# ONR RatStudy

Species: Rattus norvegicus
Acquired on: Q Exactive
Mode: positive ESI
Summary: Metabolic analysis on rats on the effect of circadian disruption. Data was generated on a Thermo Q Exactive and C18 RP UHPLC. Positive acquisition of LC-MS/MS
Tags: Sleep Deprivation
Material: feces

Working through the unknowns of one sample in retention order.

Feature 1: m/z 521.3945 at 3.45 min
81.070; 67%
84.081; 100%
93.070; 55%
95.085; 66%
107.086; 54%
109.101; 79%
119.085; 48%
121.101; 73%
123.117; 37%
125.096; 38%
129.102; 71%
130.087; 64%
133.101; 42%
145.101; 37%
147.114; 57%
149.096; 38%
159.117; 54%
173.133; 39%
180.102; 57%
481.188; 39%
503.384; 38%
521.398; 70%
Tentative composition C30H53N2O5+. (p = 0.80).
Peaks: 81.070 = C6H9+ | 84.081 = C5H10N+ | 93.070 = C7H9+ | 95.085 = C7H11+ | 107.086 = C8H11+ | 109.101 = C8H13+ | 119.085 = C9H11+ | 123.117 = C9H15+ | 125.096 = C8H13O+ | 129.102 = C6H13N2O+ | 130.087 = C6H12NO2+ | 133.101 = C10H13+ | 145.101 = C11H13+ | 149.096 = C10H13O+ | 159.117 = C12H15+ | 173.133 = C13H17+ | 180.102 = C10H14NO2+ | 503.384 = C30H51N2O4+ (H2O lost) | 521.398 = C30H53N2O5+ (precursor)

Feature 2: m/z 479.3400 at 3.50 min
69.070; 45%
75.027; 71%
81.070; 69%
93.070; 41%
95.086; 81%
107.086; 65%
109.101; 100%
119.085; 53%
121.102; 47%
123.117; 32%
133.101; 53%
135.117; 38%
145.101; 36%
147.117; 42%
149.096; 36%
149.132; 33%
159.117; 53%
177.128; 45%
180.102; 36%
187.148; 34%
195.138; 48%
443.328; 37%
Tentative composition C28H47O6+. Another ion of the same compound would help confirm this. (p = 0.74).
Peaks: 69.070 = C5H9+ | 81.070 = C6H9+ | 93.070 = C7H9+ | 95.086 = C7H11+ | 107.086 = C8H11+ | 109.101 = C8H13+ | 119.085 = C9H11+ | 123.117 = C9H15+ | 133.101 = C10H13+ | 135.117 = C10H15+ | 145.101 = C11H13+ | 147.117 = C11H15+ | 149.096 = C10H13O+ | 149.132 = C11H17+ | 159.117 = C12H15+ | 177.128 = C12H17O+ | 187.148 = C14H19+ | 195.138 = C12H19O2+

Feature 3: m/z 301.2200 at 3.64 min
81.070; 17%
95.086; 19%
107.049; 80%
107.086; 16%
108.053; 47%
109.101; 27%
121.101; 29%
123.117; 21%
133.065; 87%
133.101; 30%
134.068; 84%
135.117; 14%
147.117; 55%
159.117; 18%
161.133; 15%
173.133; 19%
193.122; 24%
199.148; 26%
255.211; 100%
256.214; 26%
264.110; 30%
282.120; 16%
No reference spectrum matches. No confident formula. Fragments with one fitting formula: 123.117 C9H15+, 109.101 C8H13+, 95.086 C7H11+, 81.070 C6H9+.

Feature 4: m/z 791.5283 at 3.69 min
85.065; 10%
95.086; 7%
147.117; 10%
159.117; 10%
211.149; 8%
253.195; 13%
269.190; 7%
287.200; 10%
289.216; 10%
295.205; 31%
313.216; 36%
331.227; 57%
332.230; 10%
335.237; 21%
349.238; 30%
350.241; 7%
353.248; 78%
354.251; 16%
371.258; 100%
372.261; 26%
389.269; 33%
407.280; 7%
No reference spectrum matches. No confident formula. Fragments with one fitting formula: 159.117 C12H15+, 147.117 C11H15+, 95.086 C7H11+.

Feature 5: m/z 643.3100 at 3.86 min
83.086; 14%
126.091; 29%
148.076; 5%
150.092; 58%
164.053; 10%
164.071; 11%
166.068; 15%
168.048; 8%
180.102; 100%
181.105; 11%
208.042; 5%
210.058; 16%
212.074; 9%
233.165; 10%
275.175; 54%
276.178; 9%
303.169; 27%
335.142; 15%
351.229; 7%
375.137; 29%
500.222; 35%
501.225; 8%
Tentative composition C34H44N4NaO7+. Another ion of the same compound would help confirm this. (p = 0.55).
Peaks: 83.086 = C6H11+ | 126.091 = C7H12NO+ | 148.076 = C9H10NO+ | 150.092 = C9H12NO+ | 164.071 = C9H10NO2+ | 180.102 = C10H14NO2+ | 208.042 = C4H11NNaO7+ | 233.165 = C14H21N2O+ | 275.175 = C16H23N2O2+ | 375.137 = C25H20NaO2+

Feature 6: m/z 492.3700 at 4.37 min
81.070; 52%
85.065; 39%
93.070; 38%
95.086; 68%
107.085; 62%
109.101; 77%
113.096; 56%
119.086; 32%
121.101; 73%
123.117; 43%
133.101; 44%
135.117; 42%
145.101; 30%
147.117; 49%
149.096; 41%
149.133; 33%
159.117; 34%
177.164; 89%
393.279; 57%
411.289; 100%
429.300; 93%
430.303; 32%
Tentative composition C29H50NO5+. (p = 0.53).
Peaks: 81.070 = C6H9+ | 85.065 = C5H9O+ | 93.070 = C7H9+ | 95.086 = C7H11+ | 107.085 = C8H11+ | 109.101 = C8H13+ | 113.096 = C7H13O+ | 119.086 = C9H11+ | 123.117 = C9H15+ | 133.101 = C10H13+ | 135.117 = C10H15+ | 145.101 = C11H13+ | 147.117 = C11H15+ | 149.096 = C10H13O+ | 149.133 = C11H17+ | 159.117 = C12H15+ | 177.164 = C13H21+ | 393.279 = C27H37O2+ (C2H13NO3 lost) | 411.289 = C27H39O3+ (C2H11NO2 lost) | 429.300 = C27H41O4+ (C2H9NO lost)

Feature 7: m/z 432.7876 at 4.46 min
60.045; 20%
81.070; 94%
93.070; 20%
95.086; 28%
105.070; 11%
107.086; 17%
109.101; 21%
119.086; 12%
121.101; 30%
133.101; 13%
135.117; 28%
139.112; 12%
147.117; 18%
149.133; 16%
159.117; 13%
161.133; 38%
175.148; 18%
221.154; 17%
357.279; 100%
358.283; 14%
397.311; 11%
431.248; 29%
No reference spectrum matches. No confident formula. Fragments with one fitting formula: 161.133 C12H17+, 159.117 C12H15+, 149.133 C11H17+, 147.117 C11H15+, 135.117 C10H15+, 133.101 C10H13+, 119.086 C9H11+, 109.101 C8H13+, 107.086 C8H11+, 105.070 C8H9+, 95.086 C7H11+, 93.070 C7H9+, 81.070 C6H9+, 60.045 C2H6NO+.

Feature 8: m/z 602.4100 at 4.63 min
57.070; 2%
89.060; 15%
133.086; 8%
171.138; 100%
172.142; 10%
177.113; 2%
[M+NH4]+ of C28H56O12; best candidate, uncertain: CCCCCCCC(=O)OCCOCCOCCOCCOCCOCCOCCOCCOCCOCCO. (p = 0.58).
Peaks: 89.060 = C4H9O2+ | 133.086 = C6H13O3+ | 171.138 = C10H19O2+
Chance of each structure for C28H56O12 [M+NH4]+: CCCCCCCC(=O)OCCOCCOCCOCCOCCOCCOCCOCCOCCOCCO, p=0.58 | CCCCC(CC)C(=O)OCCOCCOCCOCCOCCOCCOCCOCCOCCOCCO, p=0.19 | none of these, p=0.23

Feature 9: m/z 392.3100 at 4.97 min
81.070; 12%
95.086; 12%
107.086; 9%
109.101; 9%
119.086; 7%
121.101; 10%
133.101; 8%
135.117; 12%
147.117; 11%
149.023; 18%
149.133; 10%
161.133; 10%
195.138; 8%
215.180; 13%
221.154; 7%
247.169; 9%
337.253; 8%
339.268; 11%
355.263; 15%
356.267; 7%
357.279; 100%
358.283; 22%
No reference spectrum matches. No confident formula. Fragments with one fitting formula: 161.133 C12H17+, 149.133 C11H17+, 147.117 C11H15+, 135.117 C10H15+, 133.101 C10H13+, 119.086 C9H11+, 109.101 C8H13+, 107.086 C8H11+, 95.086 C7H11+, 81.070 C6H9+.

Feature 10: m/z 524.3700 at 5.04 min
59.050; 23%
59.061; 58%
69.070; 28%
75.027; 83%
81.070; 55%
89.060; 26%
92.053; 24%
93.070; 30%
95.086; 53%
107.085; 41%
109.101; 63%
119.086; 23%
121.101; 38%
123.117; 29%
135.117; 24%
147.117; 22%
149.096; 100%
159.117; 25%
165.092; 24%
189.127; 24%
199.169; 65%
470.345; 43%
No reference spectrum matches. No confident formula. Fragments with one fitting formula: 159.117 C12H15+, 147.117 C11H15+, 135.117 C10H15+, 123.117 C9H15+, 119.086 C9H11+, 109.101 C8H13+, 107.085 C8H11+, 95.086 C7H11+, 93.070 C7H9+, 89.060 C4H9O2+, 81.070 C6H9+, 69.070 C5H9+, 59.061 C2H7N2+, 59.050 C3H7O+. Possible markers: 89.060 (polyethylene glycol unit).

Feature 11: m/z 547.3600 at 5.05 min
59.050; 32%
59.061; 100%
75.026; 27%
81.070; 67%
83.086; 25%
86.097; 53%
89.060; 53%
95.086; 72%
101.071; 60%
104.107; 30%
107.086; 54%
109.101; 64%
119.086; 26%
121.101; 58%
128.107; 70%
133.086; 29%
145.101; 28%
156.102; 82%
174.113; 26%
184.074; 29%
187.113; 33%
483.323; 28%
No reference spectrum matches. Tentative formulas, best first: C27H51N2O9+, score 0.28. Fragments with one fitting formula: 174.113 C8H16NO3+, 156.102 C8H14NO2+, 145.101 C11H13+, 119.086 C9H11+, 109.101 C8H13+, 107.086 C8H11+, 104.107 C5H14NO+, 101.071 C4H9N2O+, 95.086 C7H11+, 89.060 C4H9O2+, 86.097 C5H12N+, 83.086 C6H11+, 81.070 C6H9+, 59.061 C2H7N2+, 59.050 C3H7O+. Possible markers: 104.107 (choline), 89.060 (polyethylene glycol unit).

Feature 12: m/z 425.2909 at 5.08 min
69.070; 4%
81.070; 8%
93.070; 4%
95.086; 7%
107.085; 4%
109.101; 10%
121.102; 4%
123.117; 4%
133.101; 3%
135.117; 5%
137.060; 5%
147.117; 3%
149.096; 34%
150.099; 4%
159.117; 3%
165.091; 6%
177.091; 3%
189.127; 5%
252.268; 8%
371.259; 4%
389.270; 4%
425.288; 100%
Tentative composition C24H41O6+. (p = 0.50).
Peaks: 69.070 = C5H9+ | 81.070 = C6H9+ | 93.070 = C7H9+ | 95.086 = C7H11+ | 107.085 = C8H11+ | 109.101 = C8H13+ | 123.117 = C9H15+ | 133.101 = C10H13+ | 135.117 = C10H15+ | 137.060 = C8H9O2+ | 147.117 = C11H15+ | 149.096 = C10H13O+ | 159.117 = C12H15+ | 165.091 = C10H13O2+ | 177.091 = C11H13O2+ | 189.127 = C13H17O+ | 371.259 = C24H35O3+ (3 H2O lost) | 389.270 = C24H37O4+ (2 H2O lost) | 425.288 = C24H41O6+ (precursor)

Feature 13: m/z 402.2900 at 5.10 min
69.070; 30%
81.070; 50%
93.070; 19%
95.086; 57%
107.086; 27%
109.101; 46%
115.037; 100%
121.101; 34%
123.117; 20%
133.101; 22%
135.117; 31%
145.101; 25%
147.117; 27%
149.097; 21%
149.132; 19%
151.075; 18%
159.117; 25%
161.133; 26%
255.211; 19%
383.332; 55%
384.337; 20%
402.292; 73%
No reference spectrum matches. No confident formula. Fragments with one fitting formula: 161.133 C12H17+, 159.117 C12H15+, 149.132 C11H17+, 149.097 C10H13O+, 147.117 C11H15+, 145.101 C11H13+, 135.117 C10H15+, 133.101 C10H13+, 123.117 C9H15+, 109.101 C8H13+, 107.086 C8H11+, 95.086 C7H11+, 93.070 C7H9+, 81.070 C6H9+, 69.070 C5H9+.

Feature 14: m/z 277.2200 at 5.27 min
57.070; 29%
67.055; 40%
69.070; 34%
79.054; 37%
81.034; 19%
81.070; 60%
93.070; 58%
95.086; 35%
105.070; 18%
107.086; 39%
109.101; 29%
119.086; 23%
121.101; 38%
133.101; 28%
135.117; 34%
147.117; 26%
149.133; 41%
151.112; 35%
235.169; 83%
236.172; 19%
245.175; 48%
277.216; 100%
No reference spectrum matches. No confident formula. Fragments with one fitting formula: 69.070 C5H9+, 67.055 C5H7+, 57.070 C4H9+.

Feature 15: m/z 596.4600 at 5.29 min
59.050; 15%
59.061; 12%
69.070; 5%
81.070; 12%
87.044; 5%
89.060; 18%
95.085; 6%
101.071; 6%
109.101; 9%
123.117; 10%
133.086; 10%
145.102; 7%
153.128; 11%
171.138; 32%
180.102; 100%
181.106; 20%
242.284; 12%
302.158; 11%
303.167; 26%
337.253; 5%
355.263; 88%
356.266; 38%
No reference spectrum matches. No confident formula. Fragments with one fitting formula: 145.102 C11H13+, 133.086 C6H13O3+, 123.117 C9H15+, 109.101 C8H13+, 101.071 C4H9N2O+, 95.085 C7H11+, 89.060 C4H9O2+, 87.044 C4H7O2+, 81.070 C6H9+, 69.070 C5H9+, 59.061 C2H7N2+, 59.050 C3H7O+. Possible markers: 89.060 (polyethylene glycol unit).
